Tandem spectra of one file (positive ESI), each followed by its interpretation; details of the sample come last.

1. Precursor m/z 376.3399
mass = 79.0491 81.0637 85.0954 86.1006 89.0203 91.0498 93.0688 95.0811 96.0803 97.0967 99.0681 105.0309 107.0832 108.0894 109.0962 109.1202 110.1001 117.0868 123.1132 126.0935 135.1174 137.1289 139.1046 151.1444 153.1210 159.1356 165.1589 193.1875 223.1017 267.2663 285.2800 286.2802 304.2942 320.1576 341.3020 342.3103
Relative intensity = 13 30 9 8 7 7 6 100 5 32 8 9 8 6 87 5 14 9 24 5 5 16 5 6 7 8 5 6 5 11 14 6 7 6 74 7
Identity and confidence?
Ion formula probably C21H46NO4+. Much of the strong signal is not assigned to this ion. Retention time: 9.1 min.

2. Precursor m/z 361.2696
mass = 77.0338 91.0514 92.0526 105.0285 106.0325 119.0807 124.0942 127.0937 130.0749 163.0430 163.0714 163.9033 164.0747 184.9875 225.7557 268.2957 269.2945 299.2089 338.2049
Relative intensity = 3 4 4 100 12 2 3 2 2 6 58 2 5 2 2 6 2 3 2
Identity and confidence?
Formula candidates: C18H37N2O5+, score 0.14. Retention time: 8.8 min.

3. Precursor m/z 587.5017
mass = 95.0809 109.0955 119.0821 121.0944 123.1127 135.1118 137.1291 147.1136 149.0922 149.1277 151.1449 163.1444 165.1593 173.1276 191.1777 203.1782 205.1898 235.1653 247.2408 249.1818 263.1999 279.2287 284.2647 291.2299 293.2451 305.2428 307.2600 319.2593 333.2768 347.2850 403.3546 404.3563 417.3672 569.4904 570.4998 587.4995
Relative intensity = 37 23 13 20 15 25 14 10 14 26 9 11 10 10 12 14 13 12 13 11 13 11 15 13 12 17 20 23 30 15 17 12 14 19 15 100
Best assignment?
Ion formula probably C38H67O4+. Retention time: 8.7 min.

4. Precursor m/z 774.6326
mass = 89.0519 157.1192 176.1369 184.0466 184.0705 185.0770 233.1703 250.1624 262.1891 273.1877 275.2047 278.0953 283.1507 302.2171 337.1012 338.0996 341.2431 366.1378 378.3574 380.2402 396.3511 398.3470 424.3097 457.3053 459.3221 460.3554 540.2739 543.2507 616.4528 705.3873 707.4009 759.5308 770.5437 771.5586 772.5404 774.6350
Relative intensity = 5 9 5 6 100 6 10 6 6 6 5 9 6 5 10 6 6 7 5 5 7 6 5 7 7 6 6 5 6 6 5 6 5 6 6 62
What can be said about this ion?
Ion formula probably C44H89NO7P+. Retention time: 9.4 min.

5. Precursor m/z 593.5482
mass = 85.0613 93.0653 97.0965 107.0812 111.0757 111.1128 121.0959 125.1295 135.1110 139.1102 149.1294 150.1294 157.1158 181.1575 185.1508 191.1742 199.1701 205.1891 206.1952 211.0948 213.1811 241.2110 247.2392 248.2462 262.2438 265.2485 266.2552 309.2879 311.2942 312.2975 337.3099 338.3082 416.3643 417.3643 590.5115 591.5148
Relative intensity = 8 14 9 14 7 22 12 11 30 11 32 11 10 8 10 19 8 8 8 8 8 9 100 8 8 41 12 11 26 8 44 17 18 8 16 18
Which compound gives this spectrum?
Ion formula probably C38H73O4+. Much of the strong signal is not assigned to this ion. Retention time: 9.6 min.

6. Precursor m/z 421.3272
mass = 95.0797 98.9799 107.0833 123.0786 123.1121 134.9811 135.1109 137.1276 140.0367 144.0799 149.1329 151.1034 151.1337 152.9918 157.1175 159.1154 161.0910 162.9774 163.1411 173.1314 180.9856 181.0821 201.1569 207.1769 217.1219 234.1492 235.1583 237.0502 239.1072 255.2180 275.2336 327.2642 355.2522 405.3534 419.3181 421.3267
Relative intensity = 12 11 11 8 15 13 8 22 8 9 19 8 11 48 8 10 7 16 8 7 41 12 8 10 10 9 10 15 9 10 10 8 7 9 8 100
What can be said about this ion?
By mass alone: 173.1314 C13H17+, 161.0910 C6H13N2O3+, 149.1329 C11H17+, 144.0799 C10H10N+. Retention time: 9.6 min.

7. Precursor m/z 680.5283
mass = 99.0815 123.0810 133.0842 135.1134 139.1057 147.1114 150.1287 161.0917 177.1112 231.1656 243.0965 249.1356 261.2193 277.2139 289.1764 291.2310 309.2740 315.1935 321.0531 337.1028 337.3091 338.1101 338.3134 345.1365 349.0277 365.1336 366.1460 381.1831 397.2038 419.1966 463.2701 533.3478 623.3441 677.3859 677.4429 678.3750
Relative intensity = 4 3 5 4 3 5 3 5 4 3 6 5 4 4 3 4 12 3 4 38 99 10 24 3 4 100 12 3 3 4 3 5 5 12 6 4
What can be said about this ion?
Ion formula probably C36H74NO10+. This ion alone may not settle the call. Retention time: 9.5 min.

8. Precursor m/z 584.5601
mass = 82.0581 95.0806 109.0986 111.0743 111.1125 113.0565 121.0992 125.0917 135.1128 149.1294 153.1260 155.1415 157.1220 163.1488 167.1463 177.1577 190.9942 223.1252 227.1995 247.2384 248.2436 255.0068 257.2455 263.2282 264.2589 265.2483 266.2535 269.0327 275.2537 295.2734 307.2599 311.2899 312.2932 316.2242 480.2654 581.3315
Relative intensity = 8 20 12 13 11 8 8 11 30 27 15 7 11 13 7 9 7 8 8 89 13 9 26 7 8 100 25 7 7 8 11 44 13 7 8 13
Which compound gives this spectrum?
Ion C36H74NO4+, likely [M+NH4]+ of C36H70O4; structure open. Much of the strong signal is not assigned to this ion. Retention time: 9.2 min.

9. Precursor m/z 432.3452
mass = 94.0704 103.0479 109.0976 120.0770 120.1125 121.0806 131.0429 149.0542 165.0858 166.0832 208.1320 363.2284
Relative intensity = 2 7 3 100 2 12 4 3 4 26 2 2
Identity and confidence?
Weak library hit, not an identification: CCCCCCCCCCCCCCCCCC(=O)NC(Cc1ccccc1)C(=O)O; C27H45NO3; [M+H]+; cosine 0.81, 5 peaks. Retention time: 9.4 min.

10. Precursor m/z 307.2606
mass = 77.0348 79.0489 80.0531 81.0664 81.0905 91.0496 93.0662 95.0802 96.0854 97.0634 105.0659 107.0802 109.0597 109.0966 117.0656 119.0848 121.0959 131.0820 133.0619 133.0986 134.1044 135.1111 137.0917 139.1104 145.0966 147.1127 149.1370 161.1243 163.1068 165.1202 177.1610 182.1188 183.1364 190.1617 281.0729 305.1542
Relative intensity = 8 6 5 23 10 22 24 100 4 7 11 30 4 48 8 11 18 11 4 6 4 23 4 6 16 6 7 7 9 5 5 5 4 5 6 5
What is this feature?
By mass alone: 147.1127 C6H15N2O2+, 119.0848 C9H11+. Retention time: 9.4 min.

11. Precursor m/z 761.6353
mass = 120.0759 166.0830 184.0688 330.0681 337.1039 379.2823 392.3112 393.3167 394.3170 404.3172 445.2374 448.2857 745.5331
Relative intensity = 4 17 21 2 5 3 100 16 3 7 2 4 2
ann = - [C7H13NNaO2+] - - - - [C22H43NNaO3+] - - - - - -
What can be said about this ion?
Ion formula probably C44H86N2NaO6+. Estimated probability 0.83. Retention time: 8.8 min.

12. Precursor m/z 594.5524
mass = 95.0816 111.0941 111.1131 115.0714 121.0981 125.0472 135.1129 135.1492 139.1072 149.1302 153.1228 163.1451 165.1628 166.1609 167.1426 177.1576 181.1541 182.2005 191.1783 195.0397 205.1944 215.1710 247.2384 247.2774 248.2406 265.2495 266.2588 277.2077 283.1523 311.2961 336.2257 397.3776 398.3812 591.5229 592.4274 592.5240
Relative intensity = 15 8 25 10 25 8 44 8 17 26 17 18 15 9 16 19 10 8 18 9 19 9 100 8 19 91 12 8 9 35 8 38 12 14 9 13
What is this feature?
By mass alone: 167.1426 C11H19O+, 165.1628 C12H21+. Retention time: 9.8 min.

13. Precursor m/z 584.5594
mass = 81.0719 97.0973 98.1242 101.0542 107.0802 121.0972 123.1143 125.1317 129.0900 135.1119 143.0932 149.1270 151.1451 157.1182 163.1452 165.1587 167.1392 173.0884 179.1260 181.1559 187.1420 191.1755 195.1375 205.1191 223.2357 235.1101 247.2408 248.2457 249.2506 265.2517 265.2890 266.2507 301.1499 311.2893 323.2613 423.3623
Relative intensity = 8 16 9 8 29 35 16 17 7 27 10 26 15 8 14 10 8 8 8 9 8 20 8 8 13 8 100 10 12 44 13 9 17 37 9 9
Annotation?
[M+NH4]+ of C36H70O4; a weak lead is FAHFA 36:0, CCCCCCCCCCCCCCCCCC(=O)OC(CCCCCCCCC)CCCCCCCC(=O)O or something close to it. Much of the strong signal is not assigned to this ion. Retention time: 9.8 min.

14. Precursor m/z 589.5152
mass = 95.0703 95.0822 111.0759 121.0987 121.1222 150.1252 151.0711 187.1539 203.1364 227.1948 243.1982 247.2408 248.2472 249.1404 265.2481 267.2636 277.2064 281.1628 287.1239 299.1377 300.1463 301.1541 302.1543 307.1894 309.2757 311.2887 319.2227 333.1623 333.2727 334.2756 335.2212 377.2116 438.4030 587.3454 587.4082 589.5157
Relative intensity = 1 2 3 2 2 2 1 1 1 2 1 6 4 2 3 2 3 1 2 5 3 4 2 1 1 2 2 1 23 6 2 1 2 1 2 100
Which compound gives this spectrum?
Ion formula probably C36H70NaO4+. This ion alone may not settle the call. Retention time: 9.8 min.

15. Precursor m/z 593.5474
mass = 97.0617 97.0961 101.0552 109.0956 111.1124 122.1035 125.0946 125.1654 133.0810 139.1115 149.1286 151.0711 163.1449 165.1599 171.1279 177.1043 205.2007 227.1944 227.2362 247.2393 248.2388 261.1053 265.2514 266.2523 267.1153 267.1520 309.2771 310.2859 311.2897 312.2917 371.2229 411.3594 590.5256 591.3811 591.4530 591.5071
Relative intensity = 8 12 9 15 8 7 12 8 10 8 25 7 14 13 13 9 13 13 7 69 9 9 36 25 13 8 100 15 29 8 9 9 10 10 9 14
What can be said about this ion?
Ion formula probably C38H73O4+. Much of the strong signal is not assigned to this ion. Retention time: 8.8 min.

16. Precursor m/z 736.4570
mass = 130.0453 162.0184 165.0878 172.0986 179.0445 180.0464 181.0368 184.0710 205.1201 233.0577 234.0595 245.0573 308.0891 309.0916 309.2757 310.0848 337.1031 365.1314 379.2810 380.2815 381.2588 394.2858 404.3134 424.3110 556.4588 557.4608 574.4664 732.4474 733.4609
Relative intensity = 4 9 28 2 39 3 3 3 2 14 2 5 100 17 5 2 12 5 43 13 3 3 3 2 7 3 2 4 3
ann = - - - - [C8H7N2O3+] - - - - - - - [C10H18N3O6S+] - - - - - - - - - - - - - - - -
What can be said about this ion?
Ion C39H66N3O8S+, likely [M+H]+ of C39H65N3O8S; structure open. Estimated probability 0.85. Retention time: 8.7 min.

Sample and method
Organism or sample type: Homo sapiens
MS platform: maXis
Study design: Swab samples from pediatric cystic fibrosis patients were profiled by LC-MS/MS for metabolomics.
Clinical group: pediatric cystic fibrosis
Method: maXis LC-MS/MS
Dataset: Pediatric CF samples
Repository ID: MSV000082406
